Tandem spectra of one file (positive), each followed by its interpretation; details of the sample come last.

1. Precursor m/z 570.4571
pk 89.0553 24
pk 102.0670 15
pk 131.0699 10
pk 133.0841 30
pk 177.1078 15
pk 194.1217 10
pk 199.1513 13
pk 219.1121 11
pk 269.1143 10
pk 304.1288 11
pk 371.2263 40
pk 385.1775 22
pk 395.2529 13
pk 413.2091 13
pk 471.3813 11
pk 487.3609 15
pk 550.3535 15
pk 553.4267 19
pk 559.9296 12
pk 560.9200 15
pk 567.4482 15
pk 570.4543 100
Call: Best ion formula, uncertain: C29H64NO9+. Retention 562 s.

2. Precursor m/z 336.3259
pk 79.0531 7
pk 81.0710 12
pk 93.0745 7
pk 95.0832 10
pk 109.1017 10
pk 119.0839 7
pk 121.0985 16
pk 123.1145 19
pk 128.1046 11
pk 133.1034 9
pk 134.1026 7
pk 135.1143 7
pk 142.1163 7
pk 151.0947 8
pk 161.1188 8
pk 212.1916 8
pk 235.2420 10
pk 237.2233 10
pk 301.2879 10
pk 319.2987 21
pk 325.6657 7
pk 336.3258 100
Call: Neutral losses: NH3 to 319.2987, H2O + NH3 to 301.2879. Low-mass fragments fit 79.0531 C6H7+. No formula scored well. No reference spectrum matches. Retention 563 s.

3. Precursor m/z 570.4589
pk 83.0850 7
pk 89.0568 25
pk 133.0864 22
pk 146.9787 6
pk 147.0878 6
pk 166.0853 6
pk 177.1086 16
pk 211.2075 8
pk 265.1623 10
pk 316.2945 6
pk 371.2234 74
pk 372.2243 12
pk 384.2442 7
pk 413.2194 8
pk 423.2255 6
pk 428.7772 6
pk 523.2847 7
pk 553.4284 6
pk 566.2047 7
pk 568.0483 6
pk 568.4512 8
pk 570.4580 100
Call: Low-mass fragments fit 83.0850 C6H11+. No formula scored well. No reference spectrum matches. Retention 563 s.

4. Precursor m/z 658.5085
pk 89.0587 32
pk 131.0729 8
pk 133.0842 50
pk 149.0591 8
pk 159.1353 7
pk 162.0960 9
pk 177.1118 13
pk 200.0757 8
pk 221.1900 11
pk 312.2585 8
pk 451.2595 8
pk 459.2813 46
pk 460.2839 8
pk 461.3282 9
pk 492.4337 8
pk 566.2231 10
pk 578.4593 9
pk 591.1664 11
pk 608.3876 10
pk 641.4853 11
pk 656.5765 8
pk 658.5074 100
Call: Best ion formula, uncertain: C33H72NO11+. Retention 563 s.

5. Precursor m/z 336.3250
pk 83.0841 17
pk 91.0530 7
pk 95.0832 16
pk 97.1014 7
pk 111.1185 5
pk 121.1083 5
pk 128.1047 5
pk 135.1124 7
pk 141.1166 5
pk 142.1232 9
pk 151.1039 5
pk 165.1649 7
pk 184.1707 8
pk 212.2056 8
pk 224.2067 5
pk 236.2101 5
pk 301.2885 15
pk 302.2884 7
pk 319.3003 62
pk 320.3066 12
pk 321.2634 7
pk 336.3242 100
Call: Best ion formula, uncertain: C22H42NO+. Retention 564 s.

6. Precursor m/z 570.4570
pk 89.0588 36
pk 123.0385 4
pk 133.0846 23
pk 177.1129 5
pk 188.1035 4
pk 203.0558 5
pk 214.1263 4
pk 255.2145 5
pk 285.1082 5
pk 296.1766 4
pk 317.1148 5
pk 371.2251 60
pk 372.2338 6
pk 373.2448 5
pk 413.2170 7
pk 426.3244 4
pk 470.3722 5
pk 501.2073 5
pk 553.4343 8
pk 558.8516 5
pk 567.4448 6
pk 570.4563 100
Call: Best ion formula, uncertain: C29H64NO9+. Retention 564 s.
Fragment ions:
- 89.0588 = C4H9O2+
- 133.0846 = C6H13O3+
- 371.2251 = C16H35O9+
- 570.4563 = C29H64NO9+ precursor

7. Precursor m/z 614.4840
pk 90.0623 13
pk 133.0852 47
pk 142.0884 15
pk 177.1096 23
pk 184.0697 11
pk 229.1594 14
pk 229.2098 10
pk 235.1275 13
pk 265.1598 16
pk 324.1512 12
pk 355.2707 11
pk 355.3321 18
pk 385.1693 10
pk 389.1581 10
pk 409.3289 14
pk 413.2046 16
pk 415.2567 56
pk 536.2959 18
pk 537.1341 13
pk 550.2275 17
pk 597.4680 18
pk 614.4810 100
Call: Low-mass fragments fit 133.0852 C6H13O3+. Often a marker: 133.0852 (polyethylene glycol unit); isomers are possible. No formula scored well. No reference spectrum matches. Retention 564 s.

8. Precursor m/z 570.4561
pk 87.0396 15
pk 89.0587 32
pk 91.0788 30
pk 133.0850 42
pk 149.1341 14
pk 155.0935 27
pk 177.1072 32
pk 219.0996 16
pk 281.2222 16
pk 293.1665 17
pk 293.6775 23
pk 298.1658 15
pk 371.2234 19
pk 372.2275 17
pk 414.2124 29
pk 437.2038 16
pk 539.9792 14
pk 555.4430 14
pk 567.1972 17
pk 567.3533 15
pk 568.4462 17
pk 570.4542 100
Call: Best ion formula, uncertain: C29H64NO9+. Much of the strong signal is not assigned to this ion. Retention 565 s.

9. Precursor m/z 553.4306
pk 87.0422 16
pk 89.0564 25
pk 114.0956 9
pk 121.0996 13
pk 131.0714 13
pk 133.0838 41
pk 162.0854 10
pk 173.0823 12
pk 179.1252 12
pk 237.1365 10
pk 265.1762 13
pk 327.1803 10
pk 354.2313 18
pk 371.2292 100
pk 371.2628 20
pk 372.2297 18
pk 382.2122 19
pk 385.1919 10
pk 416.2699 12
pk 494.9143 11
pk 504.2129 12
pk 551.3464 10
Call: Best ion formula, uncertain: C29H61O9+. This scan alone may not settle the call. Much of the strong signal is not assigned to this ion. Retention 565 s.

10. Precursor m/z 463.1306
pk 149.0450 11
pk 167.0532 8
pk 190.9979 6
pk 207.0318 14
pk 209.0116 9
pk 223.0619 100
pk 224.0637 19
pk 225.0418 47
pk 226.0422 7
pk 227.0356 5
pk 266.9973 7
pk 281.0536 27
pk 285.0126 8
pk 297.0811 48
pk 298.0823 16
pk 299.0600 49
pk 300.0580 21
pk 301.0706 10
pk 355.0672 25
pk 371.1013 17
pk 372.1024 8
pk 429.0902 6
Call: Low-mass fragments fit 149.0450 C6H5N4O+. No formula scored well. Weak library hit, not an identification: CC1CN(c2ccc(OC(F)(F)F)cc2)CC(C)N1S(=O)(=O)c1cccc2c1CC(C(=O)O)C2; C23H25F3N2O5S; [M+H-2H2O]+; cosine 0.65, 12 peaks. Retention 572 s.

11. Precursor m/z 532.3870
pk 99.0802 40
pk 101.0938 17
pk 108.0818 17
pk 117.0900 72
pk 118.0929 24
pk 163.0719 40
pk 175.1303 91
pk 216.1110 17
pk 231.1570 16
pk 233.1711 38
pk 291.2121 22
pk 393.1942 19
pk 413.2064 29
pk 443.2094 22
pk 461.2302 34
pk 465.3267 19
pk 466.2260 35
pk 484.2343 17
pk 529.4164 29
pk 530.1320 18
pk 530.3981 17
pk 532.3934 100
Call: Low-mass fragments fit 117.0900 C6H13O2+, 99.0802 C6H11O+. No formula scored well. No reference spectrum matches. Retention 573 s.

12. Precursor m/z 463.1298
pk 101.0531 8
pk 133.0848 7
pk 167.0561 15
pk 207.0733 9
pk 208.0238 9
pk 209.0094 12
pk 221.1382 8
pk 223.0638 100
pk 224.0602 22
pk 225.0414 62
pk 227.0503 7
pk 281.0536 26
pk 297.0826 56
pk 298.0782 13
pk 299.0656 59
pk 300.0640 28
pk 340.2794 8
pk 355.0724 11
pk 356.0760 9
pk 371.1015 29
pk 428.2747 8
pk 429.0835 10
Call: Low-mass fragments fit 133.0848 C6H13O3+. No formula scored well. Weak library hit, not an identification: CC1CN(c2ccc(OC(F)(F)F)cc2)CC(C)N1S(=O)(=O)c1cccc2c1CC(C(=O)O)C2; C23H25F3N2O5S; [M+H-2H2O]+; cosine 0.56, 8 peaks. Retention 573 s.

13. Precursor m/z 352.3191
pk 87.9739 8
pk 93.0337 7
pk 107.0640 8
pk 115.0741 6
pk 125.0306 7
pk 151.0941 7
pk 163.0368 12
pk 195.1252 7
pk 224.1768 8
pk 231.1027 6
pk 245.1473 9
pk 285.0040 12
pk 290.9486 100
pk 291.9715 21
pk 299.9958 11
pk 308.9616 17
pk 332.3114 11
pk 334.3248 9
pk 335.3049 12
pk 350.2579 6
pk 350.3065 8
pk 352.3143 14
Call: The ion is C22H42NO2+. This scan alone may not settle the call. Much of the strong signal is not assigned to this ion. Retention 574 s.

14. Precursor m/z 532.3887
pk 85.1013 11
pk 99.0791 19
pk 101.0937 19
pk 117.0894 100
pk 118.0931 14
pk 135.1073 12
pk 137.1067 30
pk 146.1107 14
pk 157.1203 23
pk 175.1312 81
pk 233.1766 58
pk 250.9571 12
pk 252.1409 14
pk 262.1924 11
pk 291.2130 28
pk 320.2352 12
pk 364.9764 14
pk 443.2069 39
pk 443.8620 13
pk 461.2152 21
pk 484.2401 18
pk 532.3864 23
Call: Low-mass fragments fit 137.1067 C8H13N2+, 85.1013 C6H13+. No formula scored well. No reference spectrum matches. Retention 576 s.

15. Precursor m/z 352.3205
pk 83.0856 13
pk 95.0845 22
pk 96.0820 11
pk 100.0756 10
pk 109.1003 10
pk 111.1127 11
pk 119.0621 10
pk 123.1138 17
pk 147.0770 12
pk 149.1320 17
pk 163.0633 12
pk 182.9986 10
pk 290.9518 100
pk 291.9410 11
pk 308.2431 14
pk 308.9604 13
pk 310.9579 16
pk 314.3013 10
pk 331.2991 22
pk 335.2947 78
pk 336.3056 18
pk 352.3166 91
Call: Best ion formula, uncertain: C22H42NO2+. Retention 577 s.

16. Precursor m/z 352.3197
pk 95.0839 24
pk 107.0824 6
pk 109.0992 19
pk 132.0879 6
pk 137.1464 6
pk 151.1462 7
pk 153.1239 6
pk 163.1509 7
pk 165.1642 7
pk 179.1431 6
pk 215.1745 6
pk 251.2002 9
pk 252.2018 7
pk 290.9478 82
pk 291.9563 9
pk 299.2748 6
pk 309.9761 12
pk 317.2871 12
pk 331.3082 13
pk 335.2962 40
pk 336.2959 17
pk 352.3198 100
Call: Best ion formula, uncertain: C22H42NO2+. Retention 578 s.

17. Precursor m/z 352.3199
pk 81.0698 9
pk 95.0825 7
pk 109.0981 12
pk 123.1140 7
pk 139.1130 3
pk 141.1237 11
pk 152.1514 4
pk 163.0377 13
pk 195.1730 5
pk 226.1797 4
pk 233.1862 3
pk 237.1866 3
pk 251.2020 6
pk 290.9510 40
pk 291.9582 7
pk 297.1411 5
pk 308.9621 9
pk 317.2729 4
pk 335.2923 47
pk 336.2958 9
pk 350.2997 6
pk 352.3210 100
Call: Neutral losses: NH3 to 335.2923. Low-mass fragments fit 81.0698 C6H9+. No formula scored well. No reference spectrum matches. Retention 578 s.

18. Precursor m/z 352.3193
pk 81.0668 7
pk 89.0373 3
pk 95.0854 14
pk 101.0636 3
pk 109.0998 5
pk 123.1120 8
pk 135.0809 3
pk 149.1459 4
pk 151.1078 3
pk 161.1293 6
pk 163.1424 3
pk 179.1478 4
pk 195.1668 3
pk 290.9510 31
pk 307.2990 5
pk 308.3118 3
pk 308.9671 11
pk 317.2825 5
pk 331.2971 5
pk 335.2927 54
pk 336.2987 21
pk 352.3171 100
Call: Best ion formula, uncertain: C22H42NO2+. Retention 579 s.
Fragment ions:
- 89.0373 = C7H5+
- 95.0854 = C7H11+
- 109.0998 = C8H13+
- 317.2825 = C22H37O+ (loss of H2O + NH3)
- 335.2927 = C22H39O2+ (loss of NH3)
- 352.3171 = C22H42NO2+ precursor

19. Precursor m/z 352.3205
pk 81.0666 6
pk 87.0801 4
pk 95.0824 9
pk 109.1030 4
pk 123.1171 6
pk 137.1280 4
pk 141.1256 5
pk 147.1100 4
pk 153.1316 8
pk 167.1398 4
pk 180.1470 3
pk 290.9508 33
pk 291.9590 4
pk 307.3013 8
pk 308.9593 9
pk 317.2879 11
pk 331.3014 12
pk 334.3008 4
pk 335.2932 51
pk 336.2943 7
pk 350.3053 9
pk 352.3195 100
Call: Best ion formula, uncertain: C22H42NO2+. Retention 580 s.

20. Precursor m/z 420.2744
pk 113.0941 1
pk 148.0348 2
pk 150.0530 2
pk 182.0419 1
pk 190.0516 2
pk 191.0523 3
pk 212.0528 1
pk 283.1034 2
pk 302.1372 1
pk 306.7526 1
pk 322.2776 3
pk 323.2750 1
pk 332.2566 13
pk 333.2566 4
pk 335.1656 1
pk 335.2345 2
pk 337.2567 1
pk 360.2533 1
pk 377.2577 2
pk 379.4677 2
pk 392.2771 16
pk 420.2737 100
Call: Neutral losses: CO to 392.2771. No formula scored well. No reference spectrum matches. Retention 581 s.

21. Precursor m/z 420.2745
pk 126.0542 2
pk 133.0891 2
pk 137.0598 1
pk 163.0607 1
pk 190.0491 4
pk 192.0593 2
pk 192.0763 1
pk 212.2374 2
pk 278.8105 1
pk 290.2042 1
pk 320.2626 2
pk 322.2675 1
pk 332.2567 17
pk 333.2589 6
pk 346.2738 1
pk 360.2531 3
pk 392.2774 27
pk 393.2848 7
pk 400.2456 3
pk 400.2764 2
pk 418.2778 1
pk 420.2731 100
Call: Neutral losses: CO to 392.2774, C2H4O2 to 360.2531. Low-mass fragments fit 126.0542 C6H8NO2+. Ranked ion formulas (unconfirmed): C24H38NO5+ 0.38. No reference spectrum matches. Retention 584 s.

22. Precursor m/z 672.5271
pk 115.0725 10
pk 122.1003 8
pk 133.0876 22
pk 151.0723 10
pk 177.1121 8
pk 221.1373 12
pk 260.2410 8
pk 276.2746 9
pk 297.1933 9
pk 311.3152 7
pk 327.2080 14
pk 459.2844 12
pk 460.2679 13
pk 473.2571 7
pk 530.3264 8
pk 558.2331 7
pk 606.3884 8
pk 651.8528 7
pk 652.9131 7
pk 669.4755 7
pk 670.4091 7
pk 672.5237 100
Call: Best ion formula, uncertain: C34H74NO11+. This scan alone may not settle the call. Retention 587 s.

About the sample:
Study organism: Sediment community
Instrument: maXis
Method: maXis
Material: sediment extract
Data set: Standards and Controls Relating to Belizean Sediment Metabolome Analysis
